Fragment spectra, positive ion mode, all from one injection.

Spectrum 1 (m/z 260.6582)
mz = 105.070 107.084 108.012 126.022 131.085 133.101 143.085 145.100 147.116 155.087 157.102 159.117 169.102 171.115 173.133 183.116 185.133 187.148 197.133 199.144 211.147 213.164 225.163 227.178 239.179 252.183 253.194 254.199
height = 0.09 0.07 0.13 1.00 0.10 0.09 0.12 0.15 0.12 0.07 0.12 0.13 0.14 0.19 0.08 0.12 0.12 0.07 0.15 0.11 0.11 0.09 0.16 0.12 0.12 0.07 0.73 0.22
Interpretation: Unassigned. tR 4.1 min.

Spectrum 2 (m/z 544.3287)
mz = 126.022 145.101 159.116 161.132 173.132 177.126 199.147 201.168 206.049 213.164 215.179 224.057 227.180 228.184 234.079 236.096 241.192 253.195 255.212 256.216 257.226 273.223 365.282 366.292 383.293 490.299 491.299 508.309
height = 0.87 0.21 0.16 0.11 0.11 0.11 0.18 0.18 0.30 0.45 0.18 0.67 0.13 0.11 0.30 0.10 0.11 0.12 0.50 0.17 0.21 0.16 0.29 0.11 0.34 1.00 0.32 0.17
assignment = [C2H8NO3S+] [C11H13+] [C12H15+] [C12H17+] [C13H17+] - [C15H19+] - - [C16H21+] [C16H23+] [C7H14NO5S+] [C17H23+] - [C9H16NO4S+] - - [C19H25+] - - [C19H29+] - [C26H37O+] [C26H38O+•] [C26H39O2+] [C28H44NO4S+] - [C28H46NO5S+]
Interpretation: C28H50NO7S+; most likely C28H49NO7S as [M+H]+. No structure assigned. Class: Steroids and steroid derivatives. tR 4.5 min.
Possible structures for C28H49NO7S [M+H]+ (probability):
- CCC1C(O)C2C3CCC(C(C)CCC(=O)NCCS(=O)(=O)O)C3(C)CC(O)C2C2(C)CCC(O)CC12 (35%)
- CC(CC(C)C1CCC2C3C(O)C(C)C4CC(O)CCC4(C)C3CC(O)C12C)C(=O)NCCS(=O)(=O)O (8%)
- something else (57%)

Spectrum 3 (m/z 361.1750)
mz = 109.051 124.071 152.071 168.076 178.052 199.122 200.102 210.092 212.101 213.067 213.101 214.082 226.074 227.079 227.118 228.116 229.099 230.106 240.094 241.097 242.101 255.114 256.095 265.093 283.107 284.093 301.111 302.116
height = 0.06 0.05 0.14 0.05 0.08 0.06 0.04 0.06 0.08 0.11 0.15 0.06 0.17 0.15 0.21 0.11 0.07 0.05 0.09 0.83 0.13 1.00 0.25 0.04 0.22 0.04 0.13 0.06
assignment = - - [C8H10NO2+] - - [C13H15N2+] - - - - - - [C13H10N2O2+•] [C10H13NO5+•] [C14H15N2O+] - - - - [C14H13N2O2+] - - [C15H14NO3+] - [C16H15N2O3+] - - -
Interpretation: C19H25N2O5+; most likely C19H24N2O5 as [M+H]+. No structure assigned. tR 4.0 min.

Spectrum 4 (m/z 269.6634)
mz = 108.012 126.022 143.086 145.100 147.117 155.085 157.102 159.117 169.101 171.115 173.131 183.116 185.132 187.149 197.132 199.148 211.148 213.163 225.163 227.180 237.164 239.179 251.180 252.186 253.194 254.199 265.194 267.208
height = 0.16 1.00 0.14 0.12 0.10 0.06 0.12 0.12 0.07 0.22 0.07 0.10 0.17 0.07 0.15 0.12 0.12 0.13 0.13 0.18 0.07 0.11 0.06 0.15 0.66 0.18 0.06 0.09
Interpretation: Not annotated. tR 4.2 min.

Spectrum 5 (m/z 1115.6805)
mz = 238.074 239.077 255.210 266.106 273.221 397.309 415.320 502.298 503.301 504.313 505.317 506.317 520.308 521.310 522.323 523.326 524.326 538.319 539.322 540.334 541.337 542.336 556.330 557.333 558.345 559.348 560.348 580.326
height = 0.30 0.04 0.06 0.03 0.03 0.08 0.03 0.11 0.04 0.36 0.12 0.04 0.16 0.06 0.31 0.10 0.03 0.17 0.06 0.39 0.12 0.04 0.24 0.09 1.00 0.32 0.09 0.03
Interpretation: Ion formula probably C58H103N2O14S2+. Some main peaks are unassigned, so the spectrum may be mixed. tR 4.5 min.

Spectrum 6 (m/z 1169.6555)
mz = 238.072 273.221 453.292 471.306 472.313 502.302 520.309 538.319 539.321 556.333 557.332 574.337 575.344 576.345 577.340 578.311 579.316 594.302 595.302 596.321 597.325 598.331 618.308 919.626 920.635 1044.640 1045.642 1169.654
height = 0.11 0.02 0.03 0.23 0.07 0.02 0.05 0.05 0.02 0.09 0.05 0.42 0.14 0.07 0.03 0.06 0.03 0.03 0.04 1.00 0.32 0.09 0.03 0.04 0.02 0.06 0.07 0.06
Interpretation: Ion formula C58H102N2NaO16S2+; adduct and structure open. This ion alone may not settle the call. Some main peaks are unassigned, so the spectrum may be mixed. tR 4.3 min.

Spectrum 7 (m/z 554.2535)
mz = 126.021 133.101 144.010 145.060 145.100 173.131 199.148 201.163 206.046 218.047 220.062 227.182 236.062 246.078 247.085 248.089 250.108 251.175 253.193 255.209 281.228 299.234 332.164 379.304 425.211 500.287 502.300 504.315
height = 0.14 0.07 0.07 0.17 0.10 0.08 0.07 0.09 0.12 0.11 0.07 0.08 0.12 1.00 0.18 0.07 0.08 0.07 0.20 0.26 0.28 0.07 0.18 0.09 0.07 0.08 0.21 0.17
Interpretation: By mass alone: 145.060 C5H9N2O3+, 133.101 C10H13+. tR 4.9 min.

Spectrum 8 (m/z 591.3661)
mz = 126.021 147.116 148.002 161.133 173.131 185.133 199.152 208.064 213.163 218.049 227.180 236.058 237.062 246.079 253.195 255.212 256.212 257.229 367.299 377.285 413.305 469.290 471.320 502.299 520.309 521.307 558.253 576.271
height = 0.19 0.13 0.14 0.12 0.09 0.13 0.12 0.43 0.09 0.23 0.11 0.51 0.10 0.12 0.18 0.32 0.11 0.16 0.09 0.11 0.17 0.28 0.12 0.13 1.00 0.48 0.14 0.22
assignment = - [C11H15+] - [C12H17+] - - - [C7H14NO4S+] [C16H21+] - - [C8H14NO5S+] - [C10H16NO4S+] [C19H25+] - - [C16H33S+] [C26H39O+] - [C27H41O3+] [C24H41N2O7+] [C28H43N2O4+] [C29H44NO4S+] [C29H46NO5S+] - - -
Interpretation: Ion formula probably C29H55N2O8S+. Class: Steroids and steroid derivatives. tR 4.5 min.

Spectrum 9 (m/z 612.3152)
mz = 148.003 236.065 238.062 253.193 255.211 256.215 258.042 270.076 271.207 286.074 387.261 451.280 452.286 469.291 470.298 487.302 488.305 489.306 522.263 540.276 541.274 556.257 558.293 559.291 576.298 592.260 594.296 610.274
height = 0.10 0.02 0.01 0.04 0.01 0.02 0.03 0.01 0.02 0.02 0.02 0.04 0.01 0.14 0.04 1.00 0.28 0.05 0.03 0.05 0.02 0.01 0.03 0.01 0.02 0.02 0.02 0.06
assignment = - - - - - - - - - - - - - - - [C27H44NaO6+] - - - - - - - - - - - -
Interpretation: C29H51NNaO9S+; most likely C29H51NO9S as [M+Na]+. No structure assigned. tR 4.1 min.

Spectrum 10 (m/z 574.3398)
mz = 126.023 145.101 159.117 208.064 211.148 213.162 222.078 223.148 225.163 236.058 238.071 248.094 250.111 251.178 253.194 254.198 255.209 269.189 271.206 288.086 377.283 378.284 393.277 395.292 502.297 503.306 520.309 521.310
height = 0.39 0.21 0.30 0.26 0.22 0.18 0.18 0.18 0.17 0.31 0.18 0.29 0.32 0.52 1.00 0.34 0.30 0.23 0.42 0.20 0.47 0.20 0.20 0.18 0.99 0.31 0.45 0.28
assignment = [C2H8NO3S+] [C11H13+] [C12H15+] [C7H14NO4S+] [C16H19+] - - [C17H19+] [C17H21+] [C8H14NO5S+] [C11H12NO5+] [C10H18NO4S+] [C10H20NO4S+] [C19H23+] [C19H25+] - - [C19H25O+] - [C15H14NO5+] [C27H37O+] - [C27H37O2+] - [C29H44NO4S+] [C29H45NO4S+•] [C29H46NO5S+] -
Interpretation: Likely CC(CCC(O)C(C)C(=O)NCCS(=O)(=O)O)C1CCC2C3C(O)CC4CC(O)CCC4(C)C3CC(O)C12C or a close isomer (C29H51NO8S, [M+H]+). Class: Steroids and steroid derivatives. tR 4.1 min.

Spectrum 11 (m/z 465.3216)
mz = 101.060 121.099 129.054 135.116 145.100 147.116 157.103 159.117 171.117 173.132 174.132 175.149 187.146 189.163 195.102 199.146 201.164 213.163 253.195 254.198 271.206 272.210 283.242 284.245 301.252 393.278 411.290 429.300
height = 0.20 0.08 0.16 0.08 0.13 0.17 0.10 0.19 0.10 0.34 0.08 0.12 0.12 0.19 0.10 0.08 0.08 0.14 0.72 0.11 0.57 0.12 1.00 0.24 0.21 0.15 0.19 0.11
assignment = [C5H9O2+] - [C6H9O3+] [C10H15+] [C11H13+] [C11H15+] - [C12H15+] [C13H15+] [C13H17+] - - - [C14H21+] [C11H15O3+] - [C15H21+] [C16H21+] [C19H25+] - [C19H27O+] - [C21H31+] - [C21H33O+] [C27H37O2+] - [C27H41O4+]
Interpretation: Ion formula probably C27H45O6+. tR 4.8 min.

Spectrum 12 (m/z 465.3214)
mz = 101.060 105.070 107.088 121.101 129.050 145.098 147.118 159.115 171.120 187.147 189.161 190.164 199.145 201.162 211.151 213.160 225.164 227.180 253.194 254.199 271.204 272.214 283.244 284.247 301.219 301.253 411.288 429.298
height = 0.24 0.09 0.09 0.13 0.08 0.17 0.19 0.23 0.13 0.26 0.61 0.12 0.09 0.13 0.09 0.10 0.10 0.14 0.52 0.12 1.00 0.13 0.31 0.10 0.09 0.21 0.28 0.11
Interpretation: Ion formula probably C27H45O6+. tR 4.4 min.

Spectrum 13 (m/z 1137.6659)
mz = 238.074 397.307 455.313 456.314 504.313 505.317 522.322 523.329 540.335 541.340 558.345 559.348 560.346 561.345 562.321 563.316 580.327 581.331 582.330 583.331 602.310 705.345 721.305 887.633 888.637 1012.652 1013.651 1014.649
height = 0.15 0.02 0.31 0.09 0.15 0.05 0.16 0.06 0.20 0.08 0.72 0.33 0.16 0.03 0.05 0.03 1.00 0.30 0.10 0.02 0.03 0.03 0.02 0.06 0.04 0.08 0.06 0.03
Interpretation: Ion formula C58H102N2NaO14S2+; adduct and structure open. This ion alone may not settle the call. Some main peaks are unassigned, so the spectrum may be mixed. tR 4.7 min.

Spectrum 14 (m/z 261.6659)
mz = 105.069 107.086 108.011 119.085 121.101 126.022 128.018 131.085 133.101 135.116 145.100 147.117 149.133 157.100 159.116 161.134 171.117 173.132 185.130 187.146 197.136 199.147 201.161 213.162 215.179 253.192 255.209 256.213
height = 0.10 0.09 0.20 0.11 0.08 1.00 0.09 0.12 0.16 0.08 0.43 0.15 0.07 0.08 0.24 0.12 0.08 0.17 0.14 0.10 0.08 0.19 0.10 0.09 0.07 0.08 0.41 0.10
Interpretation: No confident match or formula. tR 4.5 min.

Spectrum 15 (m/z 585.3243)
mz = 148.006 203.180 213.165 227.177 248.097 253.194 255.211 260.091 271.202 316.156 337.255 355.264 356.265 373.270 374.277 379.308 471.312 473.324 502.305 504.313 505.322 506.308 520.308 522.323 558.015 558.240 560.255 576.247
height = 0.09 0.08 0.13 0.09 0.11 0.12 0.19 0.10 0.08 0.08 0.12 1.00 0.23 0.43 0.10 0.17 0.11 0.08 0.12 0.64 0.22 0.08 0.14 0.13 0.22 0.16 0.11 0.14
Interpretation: Ion formula probably C30H49O11+. tR 4.5 min.

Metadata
Listed for the study as a whole: Alouatta sara, Amazona leucocephala, apteryx mantelli, Arapaima gigas
Mass spectrometer: maXis
Extract: methanol (100%)
Order: testudines
Material: gall bladder
Method: positive ESI, C18, maXis qTOF
Title: BileAcid - AnimalExtracts 88 positive
Repository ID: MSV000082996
